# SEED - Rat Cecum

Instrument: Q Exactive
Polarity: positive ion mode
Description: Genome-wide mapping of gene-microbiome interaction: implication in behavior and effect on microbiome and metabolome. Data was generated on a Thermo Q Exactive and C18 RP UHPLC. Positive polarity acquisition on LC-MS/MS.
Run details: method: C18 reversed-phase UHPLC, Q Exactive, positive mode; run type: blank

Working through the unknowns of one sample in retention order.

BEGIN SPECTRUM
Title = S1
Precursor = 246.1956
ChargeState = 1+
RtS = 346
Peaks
246.197=999(precursor) 188.143=609(C13H18N+ (C2H6N2 lost)) 124.087=149(C6H10N3+) 70.065=64(C4H8N+) 66.967=55
85.946=54
END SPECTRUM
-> Best ion formula, uncertain: C15H24N3+. Another ion of the same compound would help confirm this.

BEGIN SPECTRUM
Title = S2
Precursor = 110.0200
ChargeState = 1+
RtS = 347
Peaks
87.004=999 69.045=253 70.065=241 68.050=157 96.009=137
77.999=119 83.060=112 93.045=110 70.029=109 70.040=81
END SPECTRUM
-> No confident match or formula.

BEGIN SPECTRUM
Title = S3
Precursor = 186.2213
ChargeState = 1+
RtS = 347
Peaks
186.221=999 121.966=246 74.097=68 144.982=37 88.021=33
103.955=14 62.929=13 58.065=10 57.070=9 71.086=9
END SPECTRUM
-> Best ion formula, uncertain: C12H28N+.

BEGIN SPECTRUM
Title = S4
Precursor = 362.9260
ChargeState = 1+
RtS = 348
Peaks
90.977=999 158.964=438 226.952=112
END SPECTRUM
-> Likely salt cluster ion: C5H5O10Na6+.

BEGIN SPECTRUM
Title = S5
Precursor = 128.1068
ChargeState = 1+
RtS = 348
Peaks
128.107=999(precursor) 69.070=216(C5H9+ (C2H5NO lost)) 70.065=187(C4H8N+ (C3H6O lost)) 59.061=76 86.096=75(C5H12N+ (C2H2O lost))
59.931=69 118.967=67 87.092=48 87.019=32 111.092=31
END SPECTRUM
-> Likely formula C7H13NO ([M+H]+, ion C7H14NO+).

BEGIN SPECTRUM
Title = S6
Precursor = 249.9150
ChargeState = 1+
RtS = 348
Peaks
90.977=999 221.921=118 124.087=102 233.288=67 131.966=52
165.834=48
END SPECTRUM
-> Likely inorganic or metal-containing ion.

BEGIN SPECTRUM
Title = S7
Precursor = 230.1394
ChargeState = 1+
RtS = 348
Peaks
230.141=999(precursor) 148.087=359(C8H10N3+ (C4H6N2 lost)) 189.114=90(C10H13N4+ (C2H3N lost)) 188.143=52 211.126=45
114.919=26 58.066=24(C3H8N+) 151.880=24 174.128=23 172.112=23
END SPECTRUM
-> Likely formula C12H15N5 ([M+H]+, ion C12H16N5+). Class: Diazines. A better scan would help confirm this.
Chance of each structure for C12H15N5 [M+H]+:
Cc1cc(Nc2cc(C)nc(C)n2)nc(C)n1 (17%)
Cc1cc(Nc2nc(C)cc(C)n2)nc(C)n1 (in silico) (5%)
Cc1cc(C)nc(Nc2nc(C)cc(C)n2)n1 (4%)
Cc1cc(C)nc(Cc2nc(C)nc(C)n2)n1 (3%)
something else (71%)

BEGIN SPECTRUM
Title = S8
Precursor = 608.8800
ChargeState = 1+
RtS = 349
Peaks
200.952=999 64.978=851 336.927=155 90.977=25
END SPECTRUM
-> Likely inorganic or metal-containing ion.
